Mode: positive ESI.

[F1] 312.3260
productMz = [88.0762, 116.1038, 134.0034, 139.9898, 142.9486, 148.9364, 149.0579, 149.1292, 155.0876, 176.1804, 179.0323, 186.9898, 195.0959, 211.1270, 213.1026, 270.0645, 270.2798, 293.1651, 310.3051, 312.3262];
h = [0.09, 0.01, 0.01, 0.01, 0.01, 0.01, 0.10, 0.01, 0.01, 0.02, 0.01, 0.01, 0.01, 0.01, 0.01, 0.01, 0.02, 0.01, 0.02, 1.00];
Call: Ion formula C20H42NO+; adduct and structure open. This scan alone may not settle the call. Elutes at 8.0 min.

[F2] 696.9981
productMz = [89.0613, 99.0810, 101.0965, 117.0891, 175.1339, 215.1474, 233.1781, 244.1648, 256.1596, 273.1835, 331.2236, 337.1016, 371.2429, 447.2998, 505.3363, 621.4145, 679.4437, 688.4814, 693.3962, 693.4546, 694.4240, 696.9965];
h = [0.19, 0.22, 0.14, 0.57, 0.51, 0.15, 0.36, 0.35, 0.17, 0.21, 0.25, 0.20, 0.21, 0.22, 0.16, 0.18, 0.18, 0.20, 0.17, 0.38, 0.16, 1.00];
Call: Small ions: 101.0965 C6H13O+, 99.0810 C6H11O+. No confident formula. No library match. Elutes at 8.0 min.

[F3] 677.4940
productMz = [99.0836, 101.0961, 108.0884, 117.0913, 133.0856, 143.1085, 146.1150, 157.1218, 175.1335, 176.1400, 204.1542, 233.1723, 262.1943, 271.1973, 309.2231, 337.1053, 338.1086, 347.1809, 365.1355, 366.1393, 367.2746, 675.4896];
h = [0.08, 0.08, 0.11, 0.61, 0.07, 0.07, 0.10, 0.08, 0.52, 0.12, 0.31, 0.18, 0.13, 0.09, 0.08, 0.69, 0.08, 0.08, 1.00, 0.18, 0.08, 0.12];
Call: Small ions: 117.0913 C6H13O2+, 101.0961 C6H13O+. No confident formula. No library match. Elutes at 8.0 min.

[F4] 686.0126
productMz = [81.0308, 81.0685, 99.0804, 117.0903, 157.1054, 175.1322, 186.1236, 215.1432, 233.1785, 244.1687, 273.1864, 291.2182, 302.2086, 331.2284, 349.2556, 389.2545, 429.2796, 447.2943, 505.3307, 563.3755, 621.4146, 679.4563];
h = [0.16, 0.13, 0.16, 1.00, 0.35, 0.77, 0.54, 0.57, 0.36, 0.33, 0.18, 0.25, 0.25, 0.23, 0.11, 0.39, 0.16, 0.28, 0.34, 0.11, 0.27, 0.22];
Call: Small ions: 99.0804 C6H11O+. No confident formula. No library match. Elutes at 8.0 min.

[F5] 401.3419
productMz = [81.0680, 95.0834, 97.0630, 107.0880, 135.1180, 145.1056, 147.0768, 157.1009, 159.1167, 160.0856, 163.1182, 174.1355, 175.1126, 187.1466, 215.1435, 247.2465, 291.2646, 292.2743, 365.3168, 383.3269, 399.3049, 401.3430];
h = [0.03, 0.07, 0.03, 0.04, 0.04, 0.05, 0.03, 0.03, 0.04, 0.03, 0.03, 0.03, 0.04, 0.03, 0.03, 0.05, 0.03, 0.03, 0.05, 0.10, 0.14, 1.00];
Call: Ion formula C27H45O2+; adduct and structure open. Elutes at 8.0 min.

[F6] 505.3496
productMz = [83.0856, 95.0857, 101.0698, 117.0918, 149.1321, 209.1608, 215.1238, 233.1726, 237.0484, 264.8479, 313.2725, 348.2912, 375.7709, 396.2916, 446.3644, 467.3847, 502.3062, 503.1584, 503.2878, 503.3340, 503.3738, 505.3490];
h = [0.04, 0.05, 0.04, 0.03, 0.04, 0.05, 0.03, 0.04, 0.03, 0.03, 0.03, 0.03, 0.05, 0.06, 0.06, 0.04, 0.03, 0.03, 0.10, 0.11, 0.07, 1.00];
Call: Ion formula probably C28H50NaO6+. This scan alone may not settle the call. Elutes at 8.0 min.

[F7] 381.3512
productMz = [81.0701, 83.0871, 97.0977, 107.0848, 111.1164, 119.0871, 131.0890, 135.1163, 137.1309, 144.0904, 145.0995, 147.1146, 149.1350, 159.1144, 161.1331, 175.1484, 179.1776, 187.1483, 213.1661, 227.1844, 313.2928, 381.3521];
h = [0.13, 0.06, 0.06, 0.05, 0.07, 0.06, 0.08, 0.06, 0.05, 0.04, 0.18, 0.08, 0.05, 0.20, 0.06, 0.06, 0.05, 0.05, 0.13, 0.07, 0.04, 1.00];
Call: Ion formula probably C28H45+. Elutes at 8.1 min.

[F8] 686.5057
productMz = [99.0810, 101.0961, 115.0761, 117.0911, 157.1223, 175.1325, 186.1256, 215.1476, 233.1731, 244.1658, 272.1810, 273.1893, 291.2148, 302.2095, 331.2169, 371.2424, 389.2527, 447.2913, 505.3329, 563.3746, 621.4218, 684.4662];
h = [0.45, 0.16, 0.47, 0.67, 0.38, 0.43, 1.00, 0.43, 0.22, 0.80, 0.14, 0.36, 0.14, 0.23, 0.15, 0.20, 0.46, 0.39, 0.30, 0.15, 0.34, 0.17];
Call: Small ions: 117.0911 C6H13O2+, 115.0761 C6H11O2+, 101.0961 C6H13O+, 99.0810 C6H11O+. No confident formula. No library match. Elutes at 8.1 min.

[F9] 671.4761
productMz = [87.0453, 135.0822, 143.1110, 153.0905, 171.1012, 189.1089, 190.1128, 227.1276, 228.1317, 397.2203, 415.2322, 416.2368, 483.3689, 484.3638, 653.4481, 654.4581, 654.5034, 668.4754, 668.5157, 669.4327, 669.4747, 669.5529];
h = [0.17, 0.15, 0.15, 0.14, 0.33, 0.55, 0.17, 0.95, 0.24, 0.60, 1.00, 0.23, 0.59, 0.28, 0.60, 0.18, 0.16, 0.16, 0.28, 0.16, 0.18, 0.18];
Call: Ion formula probably C37H67O10+. This scan alone may not settle the call. Elutes at 8.1 min.

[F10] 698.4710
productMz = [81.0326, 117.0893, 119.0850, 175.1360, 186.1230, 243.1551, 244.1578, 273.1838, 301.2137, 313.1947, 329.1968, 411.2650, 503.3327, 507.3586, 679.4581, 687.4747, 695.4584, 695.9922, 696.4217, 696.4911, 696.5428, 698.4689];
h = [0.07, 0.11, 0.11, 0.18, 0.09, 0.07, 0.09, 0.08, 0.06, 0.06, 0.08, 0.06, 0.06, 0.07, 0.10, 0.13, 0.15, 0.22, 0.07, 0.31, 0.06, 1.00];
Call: Small ions: 119.0850 C9H11+. No confident formula. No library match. Elutes at 8.1 min.

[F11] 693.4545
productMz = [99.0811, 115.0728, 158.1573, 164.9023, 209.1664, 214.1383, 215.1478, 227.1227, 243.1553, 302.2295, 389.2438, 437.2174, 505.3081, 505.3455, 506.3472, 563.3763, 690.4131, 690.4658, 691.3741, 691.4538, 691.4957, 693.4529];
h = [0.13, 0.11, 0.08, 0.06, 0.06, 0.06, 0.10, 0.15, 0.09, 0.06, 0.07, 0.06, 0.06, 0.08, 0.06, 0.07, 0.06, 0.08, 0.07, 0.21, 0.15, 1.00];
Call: Ion formula C37H66NaO10+; adduct and structure open. This scan alone may not settle the call. Elutes at 8.1 min.

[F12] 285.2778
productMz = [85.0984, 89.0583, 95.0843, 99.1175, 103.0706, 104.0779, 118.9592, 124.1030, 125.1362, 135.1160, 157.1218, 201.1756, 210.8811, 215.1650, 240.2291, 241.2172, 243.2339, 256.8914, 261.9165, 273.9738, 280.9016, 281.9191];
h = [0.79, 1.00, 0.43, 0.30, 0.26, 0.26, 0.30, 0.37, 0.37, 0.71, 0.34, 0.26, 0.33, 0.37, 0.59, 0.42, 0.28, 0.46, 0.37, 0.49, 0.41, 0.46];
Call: Small ions: 99.1175 C7H15+. No confident formula. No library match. Elutes at 8.1 min.

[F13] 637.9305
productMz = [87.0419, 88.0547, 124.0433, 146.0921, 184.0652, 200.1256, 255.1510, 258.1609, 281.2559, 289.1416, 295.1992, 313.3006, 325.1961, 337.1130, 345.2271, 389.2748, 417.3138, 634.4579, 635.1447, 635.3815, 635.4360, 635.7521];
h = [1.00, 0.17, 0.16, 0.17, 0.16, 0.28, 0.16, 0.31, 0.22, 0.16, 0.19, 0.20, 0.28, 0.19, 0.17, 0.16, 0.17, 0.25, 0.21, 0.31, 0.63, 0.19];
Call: Small ions: 146.0921 C5H12N3O2+. No confident formula. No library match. Elutes at 8.1 min.

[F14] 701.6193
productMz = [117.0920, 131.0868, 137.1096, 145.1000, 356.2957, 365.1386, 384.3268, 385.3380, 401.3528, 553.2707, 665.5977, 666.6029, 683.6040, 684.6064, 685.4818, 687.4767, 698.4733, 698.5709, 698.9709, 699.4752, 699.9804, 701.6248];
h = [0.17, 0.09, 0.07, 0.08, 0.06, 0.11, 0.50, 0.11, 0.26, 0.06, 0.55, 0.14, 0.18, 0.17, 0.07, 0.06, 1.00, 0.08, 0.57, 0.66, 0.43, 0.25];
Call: Ion formula C44H81N2O4+; adduct and structure open. This scan alone may not settle the call. Some main peaks are unassigned, so the spectrum may be mixed. Elutes at 8.1 min.

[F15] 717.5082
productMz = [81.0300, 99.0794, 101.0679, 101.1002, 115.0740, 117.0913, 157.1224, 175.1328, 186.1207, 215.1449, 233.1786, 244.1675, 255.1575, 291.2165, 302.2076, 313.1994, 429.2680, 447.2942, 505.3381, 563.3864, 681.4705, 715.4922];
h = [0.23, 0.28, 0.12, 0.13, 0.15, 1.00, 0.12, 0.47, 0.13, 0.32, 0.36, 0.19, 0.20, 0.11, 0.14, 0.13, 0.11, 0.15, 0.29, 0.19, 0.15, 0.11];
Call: Small ions: 157.1224 C9H17O2+, 117.0913 C6H13O2+. No confident formula. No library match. Elutes at 8.2 min.

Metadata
Organism or sample type: Homo sapiens
Instrument: maXis
Preparation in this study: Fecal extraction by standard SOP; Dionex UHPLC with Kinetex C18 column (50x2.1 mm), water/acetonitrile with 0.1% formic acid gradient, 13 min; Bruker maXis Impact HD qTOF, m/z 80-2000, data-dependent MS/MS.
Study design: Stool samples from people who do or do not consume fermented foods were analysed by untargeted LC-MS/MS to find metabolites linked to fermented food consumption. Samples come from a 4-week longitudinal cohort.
Sample: material: feces
Title: Danone fermentation study
Repository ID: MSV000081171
